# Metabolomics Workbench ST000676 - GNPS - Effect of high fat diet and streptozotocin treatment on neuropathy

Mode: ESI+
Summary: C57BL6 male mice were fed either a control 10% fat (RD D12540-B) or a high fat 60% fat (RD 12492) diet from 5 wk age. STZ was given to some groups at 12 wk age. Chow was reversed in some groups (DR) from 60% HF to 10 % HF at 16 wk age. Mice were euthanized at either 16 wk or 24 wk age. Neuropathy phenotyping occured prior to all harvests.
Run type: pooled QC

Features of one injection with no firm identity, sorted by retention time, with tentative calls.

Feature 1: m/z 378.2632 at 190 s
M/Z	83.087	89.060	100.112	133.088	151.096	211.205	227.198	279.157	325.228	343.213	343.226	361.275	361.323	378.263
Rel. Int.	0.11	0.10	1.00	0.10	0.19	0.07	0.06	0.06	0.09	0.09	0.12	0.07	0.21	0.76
ann	-	-	C6H14N+	-	C6H15O4+	C14H27O+ (loss of C8H9NO3)	C14H27O2+ (loss of C8H9NO2)	C16H23O4+ (loss of C6H13N)	-	-	C22H31O3+ (loss of H2O + NH3)	-	-	C22H36NO4+ precursor
-> Likely formula C22H35NO4 ([M+H]+, ion C22H36NO4+). Likely class: Benzene and substituted derivatives. This scan alone may not settle the call. Confidence 0.89.
Structure candidates for C22H35NO4 [M+H]+, most likely first: CCCCCCCCOC(=O)c1ccccc1C(=O)OCCN(CC)CC 11% | not listed 89%

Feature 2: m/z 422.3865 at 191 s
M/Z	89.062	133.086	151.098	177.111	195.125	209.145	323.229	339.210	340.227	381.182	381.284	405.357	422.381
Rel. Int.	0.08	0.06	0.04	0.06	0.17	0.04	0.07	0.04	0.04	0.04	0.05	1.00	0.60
ann	-	-	-	-	-	-	-	-	-	-	-	C23H49O5+ (loss of NH3)	C23H52NO5+ precursor
-> [M+NH4]+ of C23H48O5; a weak lead is 2-[2-[2-(2-pentadecoxyethoxy)ethoxy]ethoxy]ethanol, CCCCCCCCCCCCCCCOCCOCCOCCOCCO or something close to it. Likely class: Organooxygen compounds. Confidence 0.52.
Structure candidates for C23H48O5 [M+NH4]+, most likely first: 2-[2-[2-(2-pentadecoxyethoxy)ethoxy]ethoxy]ethanol, CCCCCCCCCCCCCCCOCCOCCOCCOCCO 52% | not listed 48%

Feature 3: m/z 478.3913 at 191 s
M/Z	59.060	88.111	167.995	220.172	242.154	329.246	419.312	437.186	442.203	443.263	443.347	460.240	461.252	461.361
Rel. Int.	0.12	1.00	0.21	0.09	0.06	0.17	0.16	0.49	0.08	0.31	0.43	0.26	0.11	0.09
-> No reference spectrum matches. Formula: undetermined. Small ions: 88.111 C5H14N+, 59.060 C2H7N2+.
